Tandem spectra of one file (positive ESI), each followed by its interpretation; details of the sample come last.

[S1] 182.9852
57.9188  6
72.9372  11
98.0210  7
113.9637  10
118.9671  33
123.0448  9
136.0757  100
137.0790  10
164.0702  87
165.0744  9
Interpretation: Likely inorganic or metal-containing ion. This scan alone may not settle the call. RT 169 s.

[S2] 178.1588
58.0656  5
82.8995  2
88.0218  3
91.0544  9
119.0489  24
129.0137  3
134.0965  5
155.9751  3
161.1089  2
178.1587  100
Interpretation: Best ion formula, uncertain: C12H20N+. RT 180 s.

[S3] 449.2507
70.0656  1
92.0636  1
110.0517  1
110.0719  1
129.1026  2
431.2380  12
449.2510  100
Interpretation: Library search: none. No formula scored well. Small ions: 129.1026 C6H13N2O+, 70.0656 C4H8N+. RT 165 s.

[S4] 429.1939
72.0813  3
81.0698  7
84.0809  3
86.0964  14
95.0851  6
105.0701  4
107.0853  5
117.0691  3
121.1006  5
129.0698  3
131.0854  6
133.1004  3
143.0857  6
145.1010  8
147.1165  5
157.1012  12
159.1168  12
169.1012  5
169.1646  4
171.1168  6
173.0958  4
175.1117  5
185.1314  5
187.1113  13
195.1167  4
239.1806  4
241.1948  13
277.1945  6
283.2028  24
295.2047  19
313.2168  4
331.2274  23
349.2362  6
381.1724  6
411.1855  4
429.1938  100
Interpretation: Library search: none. No formula scored well. Small ions: 171.1168 C13H15+, 169.1012 C13H13+, 159.1168 C12H15+, 157.1012 C12H13+, 147.1165 C11H15+, 145.1010 C11H13+, 143.0857 C11H11+, 133.1004 C10H13+, 131.0854 C10H11+, 129.0698 C10H9+, 121.1006 C9H13+, 117.0691 C9H9+, 107.0853 C8H11+, 105.0701 C8H9+, 95.0851 C7H11+, 86.0964 C5H12N+, 84.0809 C5H10N+, 81.0698 C6H9+, 72.0813 C4H10N+. Often a marker: 86.0964 (leucine or isoleucine immonium); isomers are possible. RT 166 s.

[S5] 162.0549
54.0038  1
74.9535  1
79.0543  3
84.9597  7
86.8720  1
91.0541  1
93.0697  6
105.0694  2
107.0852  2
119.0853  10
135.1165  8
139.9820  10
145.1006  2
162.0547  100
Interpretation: Best ion formula, uncertain: C9H8NO2+. This scan alone may not settle the call. RT 167 s.

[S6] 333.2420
50.9554  3
100.0544  3
107.0856  7 [C8H11+]
121.1008  4 [C9H13+]
121.9884  4
135.1164  7 [C10H15+]
145.1011  4 [C11H13+]
147.1171  3 [C11H15+]
187.2243  4
201.1258  3
233.1653  4
285.2204  6 [C20H29O+ (loss of CH4O2)]
297.2207  14 [C21H29O+ (loss of 2 H2O)]
333.2422  100 [C21H33O3+ (precursor)]
Interpretation: Ion C21H33O3+, likely [M+H]+ of C21H32O3; structure open. RT 175 s.
Structure candidates for C21H32O3 [M+H]+, most likely first: Alfaxalone, CC(=O)C1CCC2C3CCC4CC(O)CCC4(C)C3C(=O)CC12C: 23%; CC(=O)C1CCC2C3CC=C4C(O)C(O)CCC4(C)C3CCC12C: 13%; CC(=O)C1=CCC2C3CC(O)C4CC(O)CCC4(C)C3CCC12C: 7%; CC(=O)C1CC2C3CCC4CC(O)CCC4(C)C3CCC2(C)C1=O: 5%; other: 52%

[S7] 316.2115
51.0661  4
84.0808  29 [C5H10N+]
97.0972  6
112.0754  27 [C6H10NO+]
130.0860  100 [C6H12NO2+]
137.8547  6
155.8271  5
316.2109  26 [C16H30NO5+ (precursor)]
Interpretation: Ion C16H30NO5+, likely [M+H]+ of C16H29NO5; structure open. RT 171 s.

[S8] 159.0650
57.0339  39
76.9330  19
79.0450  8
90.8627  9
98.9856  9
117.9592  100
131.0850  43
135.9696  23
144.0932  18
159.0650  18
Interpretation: Best ion formula, uncertain: C7H11O4+. This scan alone may not settle the call. RT 179 s.

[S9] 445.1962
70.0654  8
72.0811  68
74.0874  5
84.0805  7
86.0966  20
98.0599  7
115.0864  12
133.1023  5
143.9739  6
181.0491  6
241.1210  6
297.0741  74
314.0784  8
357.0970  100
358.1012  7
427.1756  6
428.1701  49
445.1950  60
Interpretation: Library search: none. Tentative formulas, best first: C18H34N2NaO7S+ (83% of fragment height). Mass differences fit NH3 to 428.1701. Small ions: 115.0864 C5H11N2O+, 98.0599 C5H8NO+, 86.0966 C5H12N+, 84.0805 C5H10N+, 72.0811 C4H10N+, 70.0654 C4H8N+. Often a marker: 86.0966 (leucine or isoleucine immonium); isomers are possible. RT 169 s.

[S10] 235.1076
147.0910  17 [C9H11N2+ (loss of C3H4O3)]
161.1072  4 [C10H13N2+ (loss of C2H2O3)]
173.0698  3
189.1011  18 [C11H13N2O+ (loss of CH2O2)]
191.0812  66 [C10H11N2O2+ (loss of C2H4O)]
217.0970  84 [C12H13N2O2+ (loss of H2O)]
218.1004  7
235.1075  100 [C12H15N2O3+ (precursor)]
Interpretation: [M+H]+ of C12H14N2O3; best candidate, uncertain: 4-(2-hydroxyethyl)-6,7-dimethyl-1H-quinoxaline-2,3-dione, Cc1cc2[nH]c(=O)c(=O)n(CCO)c2cc1C. RT 172 s.
Structure candidates for C12H14N2O3 [M+H]+, most likely first: 4-(2-hydroxyethyl)-6,7-dimethyl-1H-quinoxaline-2,3-dione, Cc1cc2[nH]c(=O)c(=O)n(CCO)c2cc1C: 56%; other: 44%

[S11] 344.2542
50.9010  4
72.0809  65 [C4H10N+]
80.0733  5
86.0963  100 [C5H12N+]
96.8841  6
185.1644  66 [C10H21N2O+]
213.1593  24 [C11H21N2O2+]
327.9554  7
Interpretation: Tentatively Val-Leu-Ile, CCC(C)C(NC(=O)C(CC(C)C)NC(=O)C(N)C(C)C)C(=O)O or a related isomer (C17H33N3O4, [M+H]+). RT 175 s.
Structure candidates for C17H33N3O4 [M+H]+, most likely first: Val-Ile-Ile, CCC(C)C(NC(=O)C(NC(=O)C(N)C(C)C)C(C)CC)C(=O)O: 6%; Val-Ile-Leu, CCC(C)C(NC(=O)C(N)C(C)C)C(=O)NC(CC(C)C)C(=O)O: 4%; Val-Leu-Ile, CCC(C)C(NC(=O)C(CC(C)C)NC(=O)C(N)C(C)C)C(=O)O: 3%; other: 87%

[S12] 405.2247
387.2135  12 [C21H32NaO5+ (loss of H2O)]
388.2167  2
405.2241  100 [C21H34NaO6+ (precursor)]
Interpretation: Ion C21H34NaO6+, likely [M+Na]+ of C21H34O6; structure open. RT 177 s.
Structure candidates for C21H34O6 [M+Na]+, most likely first: Sarcostin, CC(O)C1(O)CCC2(O)C3(O)CC=C4CC(O)CCC4(C)C3CC(O)C12C: 16%; CC(O)C1(O)CCC2(O)C3CC=C4CC(O)CCC4(C)C3C(O)C2(O)C1C: 3%; other: 81%

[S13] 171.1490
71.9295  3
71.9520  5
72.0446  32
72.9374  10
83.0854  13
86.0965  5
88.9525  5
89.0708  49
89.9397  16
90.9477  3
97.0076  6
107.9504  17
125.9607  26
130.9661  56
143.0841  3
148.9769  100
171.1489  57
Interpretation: Best ion formula, uncertain: C9H19N2O+. Much of the strong signal is not assigned to this ion. RT 179 s.

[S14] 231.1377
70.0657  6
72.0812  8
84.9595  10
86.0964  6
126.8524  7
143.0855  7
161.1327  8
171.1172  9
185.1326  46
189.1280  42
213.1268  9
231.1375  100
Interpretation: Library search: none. No formula scored well. Mass differences fit H2O to 213.1268, C2H2O to 189.1280, CH2O2 to 185.1326, C2H4O2 to 171.1172. Small ions: 171.1172 C13H15+, 161.1327 C12H17+, 143.0855 C11H11+, 86.0964 C5H12N+, 72.0812 C4H10N+. RT 179 s.

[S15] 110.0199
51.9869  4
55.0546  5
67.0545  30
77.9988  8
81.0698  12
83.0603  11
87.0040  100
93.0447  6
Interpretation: Reads as magnesium adduct ion (MgC2H4N3O+). This scan alone may not settle the call. RT 182 s.

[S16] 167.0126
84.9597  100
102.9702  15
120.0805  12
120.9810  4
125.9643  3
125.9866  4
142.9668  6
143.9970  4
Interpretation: Reads as calcium adduct ion (CaC5H7N2O2+). RT 181 s.

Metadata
Organism or sample type: Rattus
MS platform: Q Exactive
Preparation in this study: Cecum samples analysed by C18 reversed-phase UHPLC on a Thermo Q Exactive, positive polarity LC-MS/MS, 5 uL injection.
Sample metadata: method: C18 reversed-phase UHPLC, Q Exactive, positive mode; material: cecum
Project: SEED - Rat Cecum
Keywords: SEED, CMI, rat, cecum
